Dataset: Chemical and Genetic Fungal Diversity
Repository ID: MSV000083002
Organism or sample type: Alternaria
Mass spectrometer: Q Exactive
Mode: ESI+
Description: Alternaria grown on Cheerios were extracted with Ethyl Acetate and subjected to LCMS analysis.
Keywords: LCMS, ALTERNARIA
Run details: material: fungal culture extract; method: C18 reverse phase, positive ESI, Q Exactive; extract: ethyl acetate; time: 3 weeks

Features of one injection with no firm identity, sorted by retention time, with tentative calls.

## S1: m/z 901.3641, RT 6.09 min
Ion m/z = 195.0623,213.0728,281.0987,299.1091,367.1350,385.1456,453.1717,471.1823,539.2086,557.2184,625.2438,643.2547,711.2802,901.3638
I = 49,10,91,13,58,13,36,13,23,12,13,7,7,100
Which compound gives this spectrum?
Main product ions: 453.1717 C20H30NaO10+, 367.1350 C16H24NaO8+, 281.0987 C12H18NaO6+, 195.0623 C8H12NaO4+. [M+Na]+ of C40H62O21, probably CC(O)CC(=O)OC(C)CC(=O)OC(C)CC(=O)OC(C)CC(=O)OC(C)CC(=O)OC(C)CC(=O)OC(C)CC(=O)OC(C)CC(=O)OC(C)CC(=O)OC(C)CC(=O)O. Likely class: Carboxylic acids and derivatives. Estimated probability 0.77.
Ranked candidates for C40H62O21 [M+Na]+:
CC(O)CC(=O)OC(C)CC(=O)OC(C)CC(=O)OC(C)CC(=O)OC(C)CC(=O)OC(C)CC(=O)OC(C)CC(=O)OC(C)CC(=O)OC(C)CC(=O)OC(C)CC(=O)O: 0.77
not listed: 0.23

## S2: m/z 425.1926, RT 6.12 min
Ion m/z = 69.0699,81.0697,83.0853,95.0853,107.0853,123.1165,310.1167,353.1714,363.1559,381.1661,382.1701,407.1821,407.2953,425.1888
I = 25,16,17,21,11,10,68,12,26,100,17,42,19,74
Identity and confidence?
Losses from the precursor: H2O to 407.1821. By mass alone: 95.0853 C7H11+, 83.0853 C6H11+, 69.0699 C5H9+. Ranked ion formulas (unconfirmed): C23H30NaO6+ (87% of fragment height). If right, neutral C23H30O6, [M+Na]+.

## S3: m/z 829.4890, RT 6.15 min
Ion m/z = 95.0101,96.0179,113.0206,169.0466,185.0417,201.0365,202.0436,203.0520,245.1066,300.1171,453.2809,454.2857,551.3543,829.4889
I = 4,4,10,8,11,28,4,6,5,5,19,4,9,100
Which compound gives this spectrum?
Assigned ions: 453.2809 C23H42NaO7+, 201.0365 C6H10NaO6+, 185.0417 C6H10NaO5+. [M+Na]+ of C41H74O15; a weak lead is CCC(C)CC(C)CC(C)C(OC1OC(CO)C(O)C(O)C1O)C(C)C=C(C)C(O)C(C)C=C(C)C(O)C(C)C=C(C)C(=O)OC(CO)C(O)C(O)C(O)CO or something close to it. Likely class: Prenol lipids. Estimated probability 0.51.

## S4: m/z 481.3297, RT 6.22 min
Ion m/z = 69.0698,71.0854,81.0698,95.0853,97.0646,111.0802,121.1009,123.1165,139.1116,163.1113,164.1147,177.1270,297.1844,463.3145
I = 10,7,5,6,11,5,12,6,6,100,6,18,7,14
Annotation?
Ranked ion formulas (unconfirmed): C31H45O4+ (90% of fragment height). If right, neutral C31H44O4, [M+H]+. If C31H45O4+: fragments: 177.1270 C12H17O+, 163.1113 C11H15O+, 97.0646 C6H9O+, 69.0698 C5H9+. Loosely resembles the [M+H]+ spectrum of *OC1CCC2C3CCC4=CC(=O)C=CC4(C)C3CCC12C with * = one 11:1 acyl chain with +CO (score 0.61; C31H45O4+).

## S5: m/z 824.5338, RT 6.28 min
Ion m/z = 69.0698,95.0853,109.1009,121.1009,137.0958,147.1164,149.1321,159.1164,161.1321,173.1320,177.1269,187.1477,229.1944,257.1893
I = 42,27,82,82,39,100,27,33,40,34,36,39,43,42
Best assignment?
Fragments: 229.1944 C17H25+, 147.1164 C11H15+, 109.1009 C8H13+, 69.0698 C5H9+. [M+NH4]+ of C41H74O15; a weak lead is CCC(C)CC(C)CC(C)C(OC1OC(CO)C(O)C(O)C1O)C(C)C=C(C)C(O)C(C)C=C(C)C(O)C(C)C=C(C)C(=O)OCC(O)C(O)C(O)C(O)CO or something close to it. Estimated probability 0.51.

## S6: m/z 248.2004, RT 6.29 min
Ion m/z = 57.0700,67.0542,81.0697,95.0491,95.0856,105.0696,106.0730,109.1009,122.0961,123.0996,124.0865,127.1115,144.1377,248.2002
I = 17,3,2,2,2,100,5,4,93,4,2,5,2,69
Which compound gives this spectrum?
Assigned ions: 127.1115 C8H15O+, 122.0961 C8H12N+, 105.0696 C8H9+, 57.0700 C4H9+. Tentatively N-(2-phenylethyl)octanamide, CCCCCCCC(=O)NCCc1ccccc1 (C16H25NO, [M+H]+). Estimated probability 0.57.
Ranked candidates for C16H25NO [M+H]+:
N-(2-phenylethyl)octanamide, CCCCCCCC(=O)NCCc1ccccc1: 0.57
not listed: 0.43

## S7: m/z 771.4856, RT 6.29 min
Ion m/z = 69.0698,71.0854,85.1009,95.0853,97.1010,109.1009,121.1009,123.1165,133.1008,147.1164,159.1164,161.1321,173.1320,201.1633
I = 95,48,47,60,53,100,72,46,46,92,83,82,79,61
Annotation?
By mass alone: 147.1164 C11H15+, 109.1009 C8H13+, 69.0698 C5H9+.

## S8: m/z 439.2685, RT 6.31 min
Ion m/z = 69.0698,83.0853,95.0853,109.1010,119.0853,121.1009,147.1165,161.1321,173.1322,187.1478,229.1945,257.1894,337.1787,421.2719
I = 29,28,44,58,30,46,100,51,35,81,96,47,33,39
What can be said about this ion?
Fragments: 257.1894 C18H25O+, 229.1945 C17H25+, 187.1478 C14H19+, 161.1321 C12H17+, 147.1165 C11H15+, 109.1010 C8H13+. Ion C24H39O7+, likely [M+H]+ of C24H38O7; structure open. Estimated probability 0.79.
